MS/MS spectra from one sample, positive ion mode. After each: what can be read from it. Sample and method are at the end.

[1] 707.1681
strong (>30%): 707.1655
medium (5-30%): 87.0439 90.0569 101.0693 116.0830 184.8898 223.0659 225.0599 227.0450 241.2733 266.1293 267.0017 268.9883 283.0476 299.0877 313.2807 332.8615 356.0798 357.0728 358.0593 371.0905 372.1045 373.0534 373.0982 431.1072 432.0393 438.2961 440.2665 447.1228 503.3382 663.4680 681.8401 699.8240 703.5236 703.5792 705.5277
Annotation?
Low-mass fragments fit 101.0693 C4H9N2O+, 87.0439 C4H7O2+. It comes off at 733 s.

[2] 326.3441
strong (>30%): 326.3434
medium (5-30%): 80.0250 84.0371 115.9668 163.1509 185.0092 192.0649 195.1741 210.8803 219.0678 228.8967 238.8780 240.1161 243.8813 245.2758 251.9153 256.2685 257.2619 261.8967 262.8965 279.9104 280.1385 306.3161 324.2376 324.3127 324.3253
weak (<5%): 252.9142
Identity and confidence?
Ion formula C21H44NO+; adduct and structure open. A better scan would help confirm this. It comes off at 677 s.

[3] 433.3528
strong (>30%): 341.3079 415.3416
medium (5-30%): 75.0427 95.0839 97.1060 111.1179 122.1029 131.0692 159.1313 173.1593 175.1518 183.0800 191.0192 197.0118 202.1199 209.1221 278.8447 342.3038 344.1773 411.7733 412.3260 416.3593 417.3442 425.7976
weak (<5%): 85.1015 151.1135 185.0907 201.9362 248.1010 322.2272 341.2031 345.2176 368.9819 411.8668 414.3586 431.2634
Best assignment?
Tentative composition C24H49O6+. Estimated probability 0.62. It comes off at 605 s.
Chance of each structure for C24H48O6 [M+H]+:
- 3-(2,3-Dihydroxypropoxy)-2-hydroxypropyl stearate, CCCCCCCCCCCCCCCCCC(=O)OCC(O)COCC(O)CO, p=0.32
- CCCCCCCCCCCCCCCCCC(=O)OC(CO)COCC(O)CO, p=0.10
- [2-(2,3-dihydroxypropoxy)-3-hydroxypropyl] octadecanoate, CCCCCCCCCCCCCCCCCC(=O)OCC(CO)OCC(O)CO, p=0.06
- CC(C)CCCCCCCCCCCCCCC(=O)OCC(O)COCC(O)CO, p=0.05
- not listed, p=0.47
Peak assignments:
- 75.0427 = C3H7O2+
- 95.0839 = C7H11+
- 111.1179 = C8H15+
- 131.0692 = C6H11O3+
- 341.3079 = C21H41O3+ (loss of C3H8O3)
- 415.3416 = C24H47O5+ (loss of H2O)

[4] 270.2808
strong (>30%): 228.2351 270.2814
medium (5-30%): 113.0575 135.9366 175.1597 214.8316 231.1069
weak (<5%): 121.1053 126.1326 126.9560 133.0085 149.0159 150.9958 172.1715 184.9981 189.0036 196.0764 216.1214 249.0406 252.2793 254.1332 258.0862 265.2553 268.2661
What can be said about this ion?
Tentative composition C17H36NO+. A better scan would help confirm this. It comes off at 585 s.

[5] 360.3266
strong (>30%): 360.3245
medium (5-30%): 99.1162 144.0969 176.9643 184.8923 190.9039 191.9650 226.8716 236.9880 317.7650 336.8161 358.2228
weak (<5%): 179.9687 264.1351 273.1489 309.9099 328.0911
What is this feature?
Ion formula C22H43NNaO+; adduct and structure open. Another ion of the same compound would help confirm this. It comes off at 691 s.

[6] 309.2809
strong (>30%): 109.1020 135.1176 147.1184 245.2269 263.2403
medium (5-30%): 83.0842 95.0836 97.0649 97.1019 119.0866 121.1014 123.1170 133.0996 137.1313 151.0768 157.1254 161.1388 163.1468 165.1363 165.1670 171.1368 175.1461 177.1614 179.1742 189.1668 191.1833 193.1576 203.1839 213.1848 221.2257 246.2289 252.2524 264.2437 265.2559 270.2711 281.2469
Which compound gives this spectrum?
Ion formula C20H37O2+; adduct and structure open. Class: Fatty Acyls. Estimated probability 0.92. It comes off at 589 s.
Peak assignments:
- 83.0842 = C6H11+
- 97.0649 = C6H9O+
- 97.1019 = C7H13+
- 109.1020 = C8H13+
- 119.0866 = C9H11+ (loss of C11H26O2)
- 121.1014 = C9H13+ (loss of C11H24O2)
- 123.1170 = C9H15+ (loss of C11H22O2)
- 133.0996 = C10H13+ (loss of C10H24O2)
- 135.1176 = C10H15+ (loss of C10H22O2)
- 137.1313 = C10H17+ (loss of C10H20O2)
- 147.1184 = C11H15+ (loss of C9H22O2)
- 163.1468 = C12H19+ (loss of C8H18O2)
- 171.1368 = C10H19O2+ (loss of C10H18)
- 193.1576 = C13H21O+ (loss of C7H16O)
- 213.1848 = C13H25O2+ (loss of C7H12)
- 221.2257 = C16H29+ (loss of C4H8O2)
- 245.2269 = C18H29+ (loss of C2H8O2)
- 281.2469 = C18H33O2+ (loss of C2H4)

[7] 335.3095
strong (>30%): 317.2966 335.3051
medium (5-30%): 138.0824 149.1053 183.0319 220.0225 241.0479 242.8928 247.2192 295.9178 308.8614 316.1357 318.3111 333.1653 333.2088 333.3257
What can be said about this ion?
Tentative composition C21H39N2O+. A better scan would help confirm this. It comes off at 671 s.

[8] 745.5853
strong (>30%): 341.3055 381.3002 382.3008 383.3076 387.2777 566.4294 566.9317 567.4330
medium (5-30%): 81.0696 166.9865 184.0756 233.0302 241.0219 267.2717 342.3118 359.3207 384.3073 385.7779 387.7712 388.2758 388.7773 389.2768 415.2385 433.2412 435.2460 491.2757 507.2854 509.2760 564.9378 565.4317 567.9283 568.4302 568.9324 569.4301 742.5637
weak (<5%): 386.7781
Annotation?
Tentative composition C41H82N2O7P+. A better scan would help confirm this. Estimated probability 0.72. It comes off at 642 s.
Peak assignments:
- 81.0696 = C6H9+
- 166.9865 = C2H4N2O5P+
- 184.0756 = C12H10NO+
- 233.0302 = C7H10N2O5P+
- 433.2412 = C20H38N2O6P+
- 435.2460 = C21H40O7P+
- 565.4317 = C29H62N2O6P+ (loss of C12H20O)
- 568.4302 = C29H63NO7P+ (loss of C12H19N)

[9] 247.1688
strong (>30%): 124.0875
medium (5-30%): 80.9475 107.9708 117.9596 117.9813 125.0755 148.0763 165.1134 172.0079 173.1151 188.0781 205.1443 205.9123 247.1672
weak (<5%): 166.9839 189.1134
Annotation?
Tentative composition C12H19N6+. A better scan would help confirm this. Estimated probability 0.70. It comes off at 747 s.
Peak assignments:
- 124.0875 = C6H10N3+ (loss of C6H9N3)
- 165.1134 = C8H13N4+ (loss of C4H6N2)
- 189.1134 = C10H13N4+ (loss of C2H6N2)
- 205.1443 = C11H17N4+ (loss of CH2N2)
- 247.1672 = precursor

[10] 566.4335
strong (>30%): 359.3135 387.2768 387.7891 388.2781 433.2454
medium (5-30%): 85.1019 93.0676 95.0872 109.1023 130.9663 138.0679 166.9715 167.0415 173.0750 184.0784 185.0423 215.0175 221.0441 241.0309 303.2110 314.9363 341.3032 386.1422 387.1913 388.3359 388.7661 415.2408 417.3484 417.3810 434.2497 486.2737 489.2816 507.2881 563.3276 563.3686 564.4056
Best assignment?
Low-mass fragments fit 109.1023 C8H13+, 85.1019 C6H13+. It comes off at 650 s.

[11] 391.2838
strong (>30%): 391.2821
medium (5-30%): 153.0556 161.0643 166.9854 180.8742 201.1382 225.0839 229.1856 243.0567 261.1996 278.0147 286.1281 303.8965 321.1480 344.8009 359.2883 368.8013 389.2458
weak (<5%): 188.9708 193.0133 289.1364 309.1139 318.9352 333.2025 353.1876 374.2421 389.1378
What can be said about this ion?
Tentative composition C22H40NaO4+. Another ion of the same compound would help confirm this. It comes off at 664 s.

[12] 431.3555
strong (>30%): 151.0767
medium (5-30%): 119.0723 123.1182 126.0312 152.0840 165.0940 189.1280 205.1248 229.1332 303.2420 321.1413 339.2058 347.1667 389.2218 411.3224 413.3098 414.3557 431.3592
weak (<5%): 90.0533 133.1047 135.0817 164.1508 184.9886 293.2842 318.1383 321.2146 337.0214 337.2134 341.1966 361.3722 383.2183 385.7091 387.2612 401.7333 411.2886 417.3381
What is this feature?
Ion C28H47O3+, likely [M+H]+ of C28H46O3; structure open. A better scan would help confirm this. Estimated probability 0.78. It comes off at 561 s.
Chance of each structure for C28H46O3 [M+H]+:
- Cc1c(O)cc2c(c1C)OC(C)(C(=O)CCC(C)CCCC(C)CCCC(C)C)CC2 (in silico), p=0.07
- Cc1c(O)cc2c(c1C)OC(C)(CCCC(C)CCCC(C)CCCC(C)C)CC2=O, p=0.04
- not listed, p=0.89
Peak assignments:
- 123.1182 = C9H15+
- 151.0767 = C9H11O2+
- 189.1280 = C13H17O+
- 293.2842 = C20H37O+ (loss of C8H10O2)
- 417.3381 = C27H45O3+ (loss of CH2)

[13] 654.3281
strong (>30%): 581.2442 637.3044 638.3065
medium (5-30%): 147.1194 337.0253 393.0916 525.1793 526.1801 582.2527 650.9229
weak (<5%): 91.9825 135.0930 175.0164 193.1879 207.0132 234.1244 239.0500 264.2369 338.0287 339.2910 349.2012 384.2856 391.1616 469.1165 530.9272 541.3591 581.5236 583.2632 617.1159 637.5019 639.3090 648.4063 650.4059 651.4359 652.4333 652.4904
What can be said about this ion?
Precursor loses NH3 to 637.3044. Formula candidates: C42H44N3O4+ (score 0.19, explains 74%); C39H48ClF3NO2+ (score 0.14, explains 82%); C38H48F3NO3P+ (score 0.10, explains 82%). It comes off at 618 s.

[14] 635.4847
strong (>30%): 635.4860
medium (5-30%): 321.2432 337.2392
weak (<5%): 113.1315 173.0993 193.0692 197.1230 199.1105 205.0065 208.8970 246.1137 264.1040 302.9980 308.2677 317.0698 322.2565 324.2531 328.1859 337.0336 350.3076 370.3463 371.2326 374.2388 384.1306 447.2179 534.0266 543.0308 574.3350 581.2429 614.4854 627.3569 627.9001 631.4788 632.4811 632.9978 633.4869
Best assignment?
Tentative composition C36H68NaO7+. A better scan would help confirm this. It comes off at 631 s.

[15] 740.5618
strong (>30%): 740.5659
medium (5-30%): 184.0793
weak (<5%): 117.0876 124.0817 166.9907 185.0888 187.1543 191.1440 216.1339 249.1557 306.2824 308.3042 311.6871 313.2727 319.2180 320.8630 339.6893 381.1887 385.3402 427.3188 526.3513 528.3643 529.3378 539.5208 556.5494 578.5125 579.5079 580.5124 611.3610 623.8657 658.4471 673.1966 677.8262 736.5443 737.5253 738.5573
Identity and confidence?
Tentative composition C42H79NO7P+. A better scan would help confirm this. It comes off at 724 s.

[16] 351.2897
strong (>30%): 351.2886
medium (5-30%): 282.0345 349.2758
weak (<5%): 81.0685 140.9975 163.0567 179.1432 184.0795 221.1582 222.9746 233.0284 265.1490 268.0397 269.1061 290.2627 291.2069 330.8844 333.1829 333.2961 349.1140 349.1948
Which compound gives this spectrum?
Tentative composition C20H40NaO3+. Another ion of the same compound would help confirm this. It comes off at 621 s.

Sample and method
Organism: Mus musculus
Instrument: maXis
Preparation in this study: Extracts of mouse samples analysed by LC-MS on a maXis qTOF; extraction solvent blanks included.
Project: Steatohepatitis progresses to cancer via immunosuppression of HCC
Tags: HCC, NAFLD, NASH
